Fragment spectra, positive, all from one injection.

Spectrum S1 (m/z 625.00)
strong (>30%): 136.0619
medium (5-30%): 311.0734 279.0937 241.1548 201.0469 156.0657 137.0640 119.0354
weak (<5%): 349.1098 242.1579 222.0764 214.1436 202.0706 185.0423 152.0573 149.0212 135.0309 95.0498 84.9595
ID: Likely inorganic or metal-containing ion. A better scan would help confirm this. Observed at 1.1 min.

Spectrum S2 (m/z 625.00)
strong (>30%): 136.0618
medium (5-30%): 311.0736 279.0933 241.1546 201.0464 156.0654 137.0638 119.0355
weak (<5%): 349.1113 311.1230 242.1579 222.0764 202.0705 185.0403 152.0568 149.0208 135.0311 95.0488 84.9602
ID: Likely inorganic or metal-containing ion. A better scan would help confirm this. Observed at 1.1 min.

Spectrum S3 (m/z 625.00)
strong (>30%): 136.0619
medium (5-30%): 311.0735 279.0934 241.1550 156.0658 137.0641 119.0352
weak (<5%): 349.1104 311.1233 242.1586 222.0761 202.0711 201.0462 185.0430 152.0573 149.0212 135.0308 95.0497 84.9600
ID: Likely inorganic or metal-containing ion. A better scan would help confirm this. Observed at 1.1 min.

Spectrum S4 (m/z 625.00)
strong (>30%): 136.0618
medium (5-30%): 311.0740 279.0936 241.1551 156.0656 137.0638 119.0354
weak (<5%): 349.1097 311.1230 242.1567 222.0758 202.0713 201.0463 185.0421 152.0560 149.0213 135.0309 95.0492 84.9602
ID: Likely inorganic or metal-containing ion. A better scan would help confirm this. Observed at 1.1 min.

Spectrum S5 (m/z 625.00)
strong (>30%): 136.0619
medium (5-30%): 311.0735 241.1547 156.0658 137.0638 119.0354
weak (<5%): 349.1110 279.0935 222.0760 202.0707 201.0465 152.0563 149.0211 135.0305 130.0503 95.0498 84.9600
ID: Likely inorganic or metal-containing ion. A better scan would help confirm this. Observed at 1.2 min.

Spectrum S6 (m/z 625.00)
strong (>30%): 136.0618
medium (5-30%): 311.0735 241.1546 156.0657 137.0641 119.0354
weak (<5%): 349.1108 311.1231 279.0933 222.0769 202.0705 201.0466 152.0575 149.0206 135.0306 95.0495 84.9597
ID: Likely inorganic or metal-containing ion. A better scan would help confirm this. Observed at 1.2 min.

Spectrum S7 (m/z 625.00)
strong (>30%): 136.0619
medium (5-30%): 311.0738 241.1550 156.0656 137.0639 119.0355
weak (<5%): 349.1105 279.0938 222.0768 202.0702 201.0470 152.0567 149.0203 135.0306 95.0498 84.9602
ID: Likely inorganic or metal-containing ion. A better scan would help confirm this. Observed at 1.2 min.

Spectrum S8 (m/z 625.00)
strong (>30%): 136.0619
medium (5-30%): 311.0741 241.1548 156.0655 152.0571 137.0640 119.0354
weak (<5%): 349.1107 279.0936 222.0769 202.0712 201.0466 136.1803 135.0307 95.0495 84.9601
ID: Likely inorganic or metal-containing ion. A better scan would help confirm this. Observed at 1.2 min.

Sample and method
Source given for the study: cover crops
Run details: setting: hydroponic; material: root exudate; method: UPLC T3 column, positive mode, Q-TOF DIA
Study: CoverCrop RootExudates LCMS/MS DIA
Keywords: cover crops, root exudates
Repository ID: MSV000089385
